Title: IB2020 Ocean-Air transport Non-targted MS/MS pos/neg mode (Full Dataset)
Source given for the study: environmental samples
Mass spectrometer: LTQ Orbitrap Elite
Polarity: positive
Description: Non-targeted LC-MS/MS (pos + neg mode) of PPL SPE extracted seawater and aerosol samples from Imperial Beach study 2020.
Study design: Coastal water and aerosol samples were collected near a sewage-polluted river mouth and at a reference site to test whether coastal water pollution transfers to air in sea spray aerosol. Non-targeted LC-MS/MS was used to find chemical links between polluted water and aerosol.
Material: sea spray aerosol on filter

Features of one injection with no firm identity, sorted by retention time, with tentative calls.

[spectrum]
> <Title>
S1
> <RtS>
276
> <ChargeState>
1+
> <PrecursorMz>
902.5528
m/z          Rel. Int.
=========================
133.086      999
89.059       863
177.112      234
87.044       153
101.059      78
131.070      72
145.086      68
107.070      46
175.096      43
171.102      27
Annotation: Ion formula probably C39H84NO21+. Estimated probability 0.61.

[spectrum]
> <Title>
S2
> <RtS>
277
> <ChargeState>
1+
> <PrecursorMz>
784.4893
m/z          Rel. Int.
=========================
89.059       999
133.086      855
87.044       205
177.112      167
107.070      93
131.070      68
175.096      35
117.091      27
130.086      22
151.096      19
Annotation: Likely HO-PEG17-OH, OCCOCCOCCOCCOCCOCCOCCOCCOCCOCCOCCOCCOCCOCCOCCOCCOCCO (C34H70O18, [M+NH4]+). Estimated probability 0.87.
Possible structures for C34H70O18 [M+NH4]+ (probability): HO-PEG17-OH, OCCOCCOCCOCCOCCOCCOCCOCCOCCOCCOCCOCCOCCOCCOCCOCCOCCO: 0.87; not listed: 0.13

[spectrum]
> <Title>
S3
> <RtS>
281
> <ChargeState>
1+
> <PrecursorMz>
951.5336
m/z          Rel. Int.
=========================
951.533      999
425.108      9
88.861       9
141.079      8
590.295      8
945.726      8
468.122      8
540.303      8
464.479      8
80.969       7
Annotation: Ion formula probably C41H84NaO22+. Another ion of the same compound would help confirm this.

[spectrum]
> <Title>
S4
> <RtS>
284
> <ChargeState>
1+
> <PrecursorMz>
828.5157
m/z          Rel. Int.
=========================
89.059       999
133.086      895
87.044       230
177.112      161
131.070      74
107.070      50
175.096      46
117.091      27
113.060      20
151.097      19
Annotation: Assigned ions: 177.112 C8H17O4+, 133.086 C6H13O3+, 131.070 C6H11O3+, 107.070 C4H11O3+, 89.059 C4H9O2+, 87.044 C4H7O2+. Tentatively OCCOCCOCCOCCOCCOCCOCCOCCOCCOCCOCCOCCOCCOCCOCCOCCOCCOCCO (C36H74O19, [M+NH4]+). Estimated probability 0.70.
Possible structures for C36H74O19 [M+NH4]+ (probability): OCCOCCOCCOCCOCCOCCOCCOCCOCCOCCOCCOCCOCCOCCOCCOCCOCCOCCO: 0.70; not listed: 0.30

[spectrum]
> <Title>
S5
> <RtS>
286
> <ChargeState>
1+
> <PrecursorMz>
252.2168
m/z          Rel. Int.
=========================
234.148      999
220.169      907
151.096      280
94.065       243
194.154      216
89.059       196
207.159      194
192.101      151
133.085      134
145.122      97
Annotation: Composition C12H30NO4+; not identified further. A better scan would help confirm this.

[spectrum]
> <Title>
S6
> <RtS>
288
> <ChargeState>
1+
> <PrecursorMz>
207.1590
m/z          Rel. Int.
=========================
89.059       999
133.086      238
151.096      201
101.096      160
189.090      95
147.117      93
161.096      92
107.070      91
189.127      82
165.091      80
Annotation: Fragments: 151.096 C6H15O4+, 133.086 C6H13O3+, 107.070 C4H11O3+, 101.096 C6H13O+, 89.059 C4H9O2+. Tentatively Triethylene glycol monobutyl ether, CCCCOCCOCCOCCO (C10H22O4, [M+H]+). Estimated probability 0.64.
Possible structures for C10H22O4 [M+H]+ (probability): Triethylene glycol monobutyl ether, CCCCOCCOCCOCCO: 0.64; not listed: 0.36

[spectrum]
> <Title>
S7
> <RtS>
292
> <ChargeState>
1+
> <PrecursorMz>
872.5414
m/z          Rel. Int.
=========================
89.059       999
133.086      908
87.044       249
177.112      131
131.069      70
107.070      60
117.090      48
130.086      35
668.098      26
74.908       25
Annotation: Likely OCCOCCOCCOCCOCCOCCOCCOCCOCCOCCOCCOCCOCCOCCOCCOCCOCCOCCOCCO (C38H78O20, [M+NH4]+). Likely class: Organooxygen compounds. Estimated probability 0.72.
Possible structures for C38H78O20 [M+NH4]+ (probability): OCCOCCOCCOCCOCCOCCOCCOCCOCCOCCOCCOCCOCCOCCOCCOCCOCCOCCOCCO: 0.72; not listed: 0.28

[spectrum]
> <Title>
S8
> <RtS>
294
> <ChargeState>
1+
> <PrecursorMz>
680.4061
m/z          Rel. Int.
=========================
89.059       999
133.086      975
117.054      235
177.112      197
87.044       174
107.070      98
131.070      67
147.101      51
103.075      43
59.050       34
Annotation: Assigned ions: 133.086 C6H13O3+, 117.054 C5H9O3+, 89.059 C4H9O2+. C29H62NO16+; most likely C29H58O16 as [M+NH4]+. No structure assigned. Estimated probability 0.83.
Possible structures for C29H58O16 [M+NH4]+ (probability): O=C(O)CCOCCOCCOCCOCCOCCOCCOCCOCCOCCOCCOCCOCCOCCO: 0.21; COC(=O)COCCOCCOCCOCCOCCOCCOCCOCCOCCOCCOCCOCCOCCO: 0.11; O=COCCOCCOCCOCCOCCOCCOCCOCCOCCOCCOCCOCCOCCOCCO (in silico): 0.04; not listed: 0.64

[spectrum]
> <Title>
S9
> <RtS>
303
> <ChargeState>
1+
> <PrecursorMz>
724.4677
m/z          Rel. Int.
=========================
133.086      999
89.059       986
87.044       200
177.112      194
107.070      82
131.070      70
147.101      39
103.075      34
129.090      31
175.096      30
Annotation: Main product ions: 177.112 C8H17O4+, 133.086 C6H13O3+, 89.059 C4H9O2+, 87.044 C4H7O2+. Ion formula probably C32H70NO16+. Estimated probability 0.59.
Possible structures for C32H66O16 [M+NH4]+ (probability): OCCOCCOCCOCCOCCOCCOCCOCCCCOCCOCCOCCOCCOCCOCCOCCO (in silico): 0.11; CCOCCOCCOCCOCCOCCOCCOCCOCCOCCOCCOCCOCCOCCOCCOCCO: 0.04; not listed: 0.85

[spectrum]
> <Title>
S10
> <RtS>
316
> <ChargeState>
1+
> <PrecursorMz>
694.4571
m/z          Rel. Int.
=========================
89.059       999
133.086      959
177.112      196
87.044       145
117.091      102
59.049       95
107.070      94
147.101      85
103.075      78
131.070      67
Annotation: C31H68NO15+; most likely C31H64O15 as [M+NH4]+. No structure assigned. Likely class: Organooxygen compounds. Estimated probability 0.85.

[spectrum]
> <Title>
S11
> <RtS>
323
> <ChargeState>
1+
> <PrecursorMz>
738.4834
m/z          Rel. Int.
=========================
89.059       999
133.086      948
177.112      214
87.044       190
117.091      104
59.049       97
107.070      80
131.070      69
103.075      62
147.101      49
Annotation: C33H72NO16+; most likely C33H68O16 as [M+NH4]+. No structure assigned. Estimated probability 0.80.
Possible structures for C33H68O16 [M+NH4]+ (probability): CCCOCCOCCOCCOCCOCCOCCOCCOCCOCCOCCOCCOCCOCCOCCOCCO: 0.20; not listed: 0.80

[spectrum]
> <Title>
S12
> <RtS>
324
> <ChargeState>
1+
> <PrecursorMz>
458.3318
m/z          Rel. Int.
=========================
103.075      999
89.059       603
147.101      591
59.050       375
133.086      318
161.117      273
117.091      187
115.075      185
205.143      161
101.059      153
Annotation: C21H48NO9+; most likely C21H44O9 as [M+NH4]+. No structure assigned. Likely class: Organooxygen compounds. Estimated probability 0.90.

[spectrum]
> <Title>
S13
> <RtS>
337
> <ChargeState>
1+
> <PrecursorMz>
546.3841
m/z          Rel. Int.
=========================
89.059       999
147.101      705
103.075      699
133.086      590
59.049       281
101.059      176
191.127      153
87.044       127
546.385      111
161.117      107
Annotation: Fragment formulas: 147.101 C7H15O3+, 133.086 C6H13O3+, 103.075 C5H11O2+, 89.059 C4H9O2+. Ion formula probably C25H56NO11+. Likely class: Organooxygen compounds. Estimated probability 0.61.
Possible structures for C25H52O11 [M+NH4]+ (probability): CCCCOCCOCCOCCOCCOCCOCCOCCOCCOCCOCCOC: 0.24; not listed: 0.76

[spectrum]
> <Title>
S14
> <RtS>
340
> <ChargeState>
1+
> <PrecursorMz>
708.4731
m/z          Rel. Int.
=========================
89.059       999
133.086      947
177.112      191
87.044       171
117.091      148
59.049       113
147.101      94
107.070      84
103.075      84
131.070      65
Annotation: Main product ions: 177.112 C8H17O4+, 133.086 C6H13O3+, 117.091 C6H13O2+, 89.059 C4H9O2+, 87.044 C4H7O2+, 59.049 C3H7O+. C32H70NO15+; most likely C32H66O15 as [M+NH4]+. No structure assigned. Estimated probability 0.84.

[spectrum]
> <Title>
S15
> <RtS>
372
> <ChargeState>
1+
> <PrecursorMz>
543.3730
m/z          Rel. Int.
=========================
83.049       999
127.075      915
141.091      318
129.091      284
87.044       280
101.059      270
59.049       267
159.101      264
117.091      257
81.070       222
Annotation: Ion formula probably C26H55O11+. Estimated probability 0.76.

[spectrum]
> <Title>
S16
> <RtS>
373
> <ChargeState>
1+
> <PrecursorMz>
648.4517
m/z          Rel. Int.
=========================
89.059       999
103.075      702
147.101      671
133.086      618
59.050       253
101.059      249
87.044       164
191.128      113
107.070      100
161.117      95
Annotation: Peaks explained: 103.075 C5H11O2+, 89.059 C4H9O2+. C30H66NO13+; most likely C30H62O13 as [M+NH4]+. No structure assigned. Estimated probability 0.87.

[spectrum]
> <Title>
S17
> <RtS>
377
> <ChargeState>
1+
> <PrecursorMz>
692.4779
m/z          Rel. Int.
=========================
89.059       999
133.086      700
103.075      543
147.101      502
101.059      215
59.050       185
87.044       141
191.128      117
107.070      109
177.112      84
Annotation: C32H70NO14+; most likely C32H66O14 as [M+NH4]+. No structure assigned. Likely class: Organooxygen compounds. Estimated probability 0.81.

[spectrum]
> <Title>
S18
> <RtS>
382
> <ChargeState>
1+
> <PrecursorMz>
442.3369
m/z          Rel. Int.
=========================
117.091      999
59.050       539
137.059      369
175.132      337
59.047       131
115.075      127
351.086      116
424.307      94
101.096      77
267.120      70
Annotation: Likely PPG (7), CC(O)COC(C)COC(C)COC(C)COC(C)COC(C)COC(C)CO or a close isomer (C21H44O8, [M+NH4]+). Estimated probability 0.86.
Possible structures for C21H44O8 [M+NH4]+ (probability): PPG (7), CC(O)COC(C)COC(C)COC(C)COC(C)COC(C)COC(C)CO: 0.48; CC(O)COCC(C)OCC(C)OCC(C)OCC(C)OCC(C)OCC(C)O: 0.06; not listed: 0.46

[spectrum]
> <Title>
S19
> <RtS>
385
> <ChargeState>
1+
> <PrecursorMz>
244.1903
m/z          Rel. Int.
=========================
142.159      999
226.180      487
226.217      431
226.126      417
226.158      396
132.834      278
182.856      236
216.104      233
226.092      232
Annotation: C13H26NO3+; most likely C13H25NO3 as [M+H]+. No structure assigned.

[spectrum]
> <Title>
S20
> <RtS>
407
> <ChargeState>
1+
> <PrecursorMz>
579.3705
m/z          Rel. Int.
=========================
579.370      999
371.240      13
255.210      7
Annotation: C27H56NaO11+; most likely C27H56O11 as [M+Na]+. No structure assigned. Another ion of the same compound would help confirm this. Estimated probability 0.78.

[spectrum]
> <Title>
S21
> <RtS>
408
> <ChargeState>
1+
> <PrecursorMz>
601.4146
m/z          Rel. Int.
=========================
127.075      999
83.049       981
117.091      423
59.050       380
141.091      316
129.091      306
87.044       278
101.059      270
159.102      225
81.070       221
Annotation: Ion formula probably C29H61O12+. Estimated probability 0.82.

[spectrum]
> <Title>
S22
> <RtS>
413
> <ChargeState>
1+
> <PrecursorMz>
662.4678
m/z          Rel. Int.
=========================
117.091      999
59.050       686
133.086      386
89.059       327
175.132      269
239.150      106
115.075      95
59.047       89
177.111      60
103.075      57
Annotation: Ion formula probably C31H68NO13+. A better scan would help confirm this. Estimated probability 0.78.
Possible structures for C31H64O13 [M+NH4]+ (probability): CCCCCCCOCCOCCOCCOCCOCCOCCOCCOCCOCCOCCOCCOCCO: 0.14; CC(CO)OCC(C)OCC(C)OCC(C)OCC(C)OCC(C)OCC(C)OCCOCCOCCOCCOCCO (in silico): 0.05; not listed: 0.81

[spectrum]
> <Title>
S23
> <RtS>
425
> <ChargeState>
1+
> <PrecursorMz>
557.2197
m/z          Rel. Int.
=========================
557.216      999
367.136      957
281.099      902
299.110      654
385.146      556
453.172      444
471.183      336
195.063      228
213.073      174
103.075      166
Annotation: Likely CC(O)CC(=O)OC(C)CC(=O)OC(C)CC(=O)OC(C)CC(=O)OC(C)CC(=O)OC(C)CC(=O)O (C24H38O13, [M+Na]+). Likely class: Carboxylic acids and derivatives. Estimated probability 0.79.
Possible structures for C24H38O13 [M+Na]+ (probability): CC(O)CC(=O)OC(C)CC(=O)OC(C)CC(=O)OC(C)CC(=O)OC(C)CC(=O)OC(C)CC(=O)O: 0.79; not listed: 0.21

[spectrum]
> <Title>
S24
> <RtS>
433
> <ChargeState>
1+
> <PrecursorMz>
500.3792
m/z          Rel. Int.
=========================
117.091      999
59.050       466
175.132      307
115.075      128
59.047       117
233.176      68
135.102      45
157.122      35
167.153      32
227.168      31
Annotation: Main product ions: 117.091 C6H13O2+, 59.050 C3H7O+. Likely PPG (8), CC(O)COC(C)COC(C)COC(C)COC(C)COC(C)COC(C)COC(C)CO (C24H50O9, [M+NH4]+). Estimated probability 0.85.
Possible structures for C24H50O9 [M+NH4]+ (probability): PPG (8), CC(O)COC(C)COC(C)COC(C)COC(C)COC(C)COC(C)COC(C)CO: 0.85; not listed: 0.15

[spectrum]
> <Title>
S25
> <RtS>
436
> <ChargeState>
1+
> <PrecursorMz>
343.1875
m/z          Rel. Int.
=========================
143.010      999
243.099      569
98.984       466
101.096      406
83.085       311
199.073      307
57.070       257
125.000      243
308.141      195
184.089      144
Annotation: Tentatively bis(2-butoxyethyl) 2-hydroxyethyl phosphate, CCCCOCCOP(=O)(OCCO)OCCOCCCC (C14H31O7P, [M+H]+). Estimated probability 0.61.
Possible structures for C14H31O7P [M+H]+ (probability): bis(2-butoxyethyl) 2-hydroxyethyl phosphate, CCCCOCCOP(=O)(OCCO)OCCOCCCC: 0.61; CCCCOCCOCCOP(=O)(O)OCCOCCCC (in silico): 0.05; not listed: 0.34

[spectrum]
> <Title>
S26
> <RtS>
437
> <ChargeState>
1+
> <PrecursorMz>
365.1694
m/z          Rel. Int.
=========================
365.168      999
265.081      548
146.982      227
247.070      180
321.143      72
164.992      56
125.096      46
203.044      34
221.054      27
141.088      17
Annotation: Likely bis(2-butoxyethyl) 2-hydroxyethyl phosphate, CCCCOCCOP(=O)(OCCO)OCCOCCCC (C14H31O7P, [M+Na]+). Estimated probability 0.74.
Possible structures for C14H31O7P [M+Na]+ (probability): bis(2-butoxyethyl) 2-hydroxyethyl phosphate, CCCCOCCOP(=O)(OCCO)OCCOCCCC: 0.74; not listed: 0.26

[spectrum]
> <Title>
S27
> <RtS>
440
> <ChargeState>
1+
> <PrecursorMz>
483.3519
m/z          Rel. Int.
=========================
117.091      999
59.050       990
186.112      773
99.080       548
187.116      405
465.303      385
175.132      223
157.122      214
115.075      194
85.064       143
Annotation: Tentatively PPG (8), CC(O)COC(C)COC(C)COC(C)COC(C)COC(C)COC(C)COC(C)CO (C24H50O9, [M+H]+). Estimated probability 0.60.
Possible structures for C24H50O9 [M+H]+ (probability): PPG (8), CC(O)COC(C)COC(C)COC(C)COC(C)COC(C)COC(C)COC(C)CO: 0.60; CC(O)COC(C)COC(C)COC(C)COCC(C)OCC(C)OCC(C)OCC(C)O: 0.03; not listed: 0.37

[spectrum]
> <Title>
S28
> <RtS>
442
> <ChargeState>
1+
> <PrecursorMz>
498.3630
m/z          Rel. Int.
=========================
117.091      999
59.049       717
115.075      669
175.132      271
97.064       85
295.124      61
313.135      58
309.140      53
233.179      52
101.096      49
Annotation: Fragments: 175.132 C9H19O3+, 117.091 C6H13O2+, 115.075 C6H11O2+, 59.049 C3H7O+. C24H52NO9+; most likely C24H48O9 as [M+NH4]+. No structure assigned. Estimated probability 0.86.

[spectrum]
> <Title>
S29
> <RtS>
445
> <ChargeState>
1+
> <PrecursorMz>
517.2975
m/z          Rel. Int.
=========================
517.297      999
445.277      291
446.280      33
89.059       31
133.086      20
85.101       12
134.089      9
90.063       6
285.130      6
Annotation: C24H46NaO10+; most likely C24H46O10 as [M+Na]+. No structure assigned. Estimated probability 0.75.
Possible structures for C24H46O10 [M+Na]+ (probability): CCCCCCCCC(=O)OCCOCCOCCOCCOCCOCCOCCC(=O)O: 0.10; not listed: 0.90

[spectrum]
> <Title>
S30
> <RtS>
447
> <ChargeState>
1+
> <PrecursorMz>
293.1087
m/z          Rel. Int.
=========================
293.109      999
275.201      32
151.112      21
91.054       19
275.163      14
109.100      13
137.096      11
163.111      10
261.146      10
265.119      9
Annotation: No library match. No confident formula. Fragments with one fitting formula: 137.096 C9H13O+, 91.054 C7H7+.

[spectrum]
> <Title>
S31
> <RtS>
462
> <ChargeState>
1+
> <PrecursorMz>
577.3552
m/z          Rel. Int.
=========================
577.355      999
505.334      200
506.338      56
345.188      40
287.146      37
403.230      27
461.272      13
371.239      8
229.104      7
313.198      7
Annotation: C27H54NaO11+; most likely C27H54O11 as [M+Na]+. No structure assigned. Estimated probability 0.85.
Possible structures for C27H54O11 [M+Na]+ (probability): CC(O)COC(C)COC(C)COC(C)COC(C)COC(C)COC(C)COC(C)COCCC(=O)O: 0.29; CCCCCCCCOCCOCCOCCOCCOCCOCCOCCOCCOCCC(=O)O: 0.27; not listed: 0.44

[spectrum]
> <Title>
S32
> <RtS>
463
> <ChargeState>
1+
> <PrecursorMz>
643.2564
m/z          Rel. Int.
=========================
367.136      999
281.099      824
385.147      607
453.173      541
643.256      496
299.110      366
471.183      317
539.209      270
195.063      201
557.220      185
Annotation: Assigned ions: 385.147 C16H26NaO9+, 367.136 C16H24NaO8+, 299.110 C12H20NaO7+, 281.099 C12H18NaO6+, 195.063 C8H12NaO4+. Likely CC(O)CC(=O)OC(C)CC(=O)OC(C)CC(=O)OC(C)CC(=O)OC(C)CC(=O)OC(C)CC(=O)OC(C)CC(=O)O (C28H44O15, [M+Na]+). Estimated probability 0.80.
Possible structures for C28H44O15 [M+Na]+ (probability): CC(O)CC(=O)OC(C)CC(=O)OC(C)CC(=O)OC(C)CC(=O)OC(C)CC(=O)OC(C)CC(=O)OC(C)CC(=O)O: 0.80; not listed: 0.20

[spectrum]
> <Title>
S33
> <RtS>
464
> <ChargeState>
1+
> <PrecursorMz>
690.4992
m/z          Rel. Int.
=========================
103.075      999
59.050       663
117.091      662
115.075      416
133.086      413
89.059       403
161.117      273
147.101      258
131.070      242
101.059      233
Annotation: Assigned ions: 133.086 C6H13O3+, 117.091 C6H13O2+, 115.075 C6H11O2+, 103.075 C5H11O2+, 89.059 C4H9O2+, 59.050 C3H7O+. C33H72NO13+; most likely C33H68O13 as [M+NH4]+. No structure assigned. Estimated probability 0.77.

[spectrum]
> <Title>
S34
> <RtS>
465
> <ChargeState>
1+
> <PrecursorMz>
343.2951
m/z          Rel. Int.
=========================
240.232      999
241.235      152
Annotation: Composition C19H39N2O3+; not identified further. Estimated probability 0.99.
